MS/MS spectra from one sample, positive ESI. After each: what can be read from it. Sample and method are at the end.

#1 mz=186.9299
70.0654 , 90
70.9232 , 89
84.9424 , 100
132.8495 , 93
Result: Likely inorganic or metal-containing ion. Estimated probability 0.65. Elutes at 29.3 min. Energy setting: 53.

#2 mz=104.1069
58.0655 , 20 C3H8N+ (loss of C2H6O)
60.0812 , 29 C3H10N+ (loss of C2H4O)
67.0691 , 5
87.0440 , 9
104.1071 , 100 C5H14NO+ (precursor)
Result: [M]+ of C5H14NO; a weak lead is Choline, C[N+](C)(C)CCO or something close to it. Estimated probability 0.60. Elutes at 29.6 min. Energy setting: 53.
Chance of each structure for C5H14NO [M]+: Choline, C[N+](C)(C)CCO: 0.45; other: 0.55

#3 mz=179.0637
68.9169 , 11
136.0215 , 36 C7H6NS+ (loss of C2H5N)
164.0408 , 15 C8H8N2S+•
179.0642 , 100 C9H11N2S+ (precursor)
Result: Ion C9H11N2S+, likely [M+H]+ of C9H10N2S; structure open. Estimated probability 0.71. Elutes at 30.0 min. Energy setting: 53.

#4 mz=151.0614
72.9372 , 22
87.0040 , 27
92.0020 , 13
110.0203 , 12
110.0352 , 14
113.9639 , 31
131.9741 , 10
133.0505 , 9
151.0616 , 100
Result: Composition C6H7N4O+; not identified further. This scan alone may not settle the call. Elutes at 30.2 min. Energy setting: 53.

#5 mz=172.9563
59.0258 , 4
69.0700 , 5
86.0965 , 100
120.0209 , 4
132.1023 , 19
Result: Formula: undetermined. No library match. Elutes at 30.2 min. Energy setting: 53.

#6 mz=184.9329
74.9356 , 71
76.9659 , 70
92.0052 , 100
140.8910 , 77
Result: Likely inorganic or metal-containing ion. Estimated probability 0.65. Elutes at 31.9 min. Energy setting: 53.

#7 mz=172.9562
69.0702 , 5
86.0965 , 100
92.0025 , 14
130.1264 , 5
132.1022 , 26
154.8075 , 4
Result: Formula: undetermined. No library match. Elutes at 32.0 min. Energy setting: 53.

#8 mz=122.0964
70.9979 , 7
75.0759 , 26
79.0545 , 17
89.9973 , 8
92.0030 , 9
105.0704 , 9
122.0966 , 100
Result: Composition C8H12N+; not identified further. Elutes at 33.0 min. Energy setting: 53.

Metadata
Acquired on: Thermo Q Exactive Orbitrap
Preparation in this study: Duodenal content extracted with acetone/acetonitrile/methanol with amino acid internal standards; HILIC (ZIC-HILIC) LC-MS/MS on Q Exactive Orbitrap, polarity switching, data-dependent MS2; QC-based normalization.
Run type: pooled QC
Run details: chromatography: HILIC; Merck SeQuant ZIC-HILIC (150 x 2.1 mm, 5 µm); material: Duodenum
Study: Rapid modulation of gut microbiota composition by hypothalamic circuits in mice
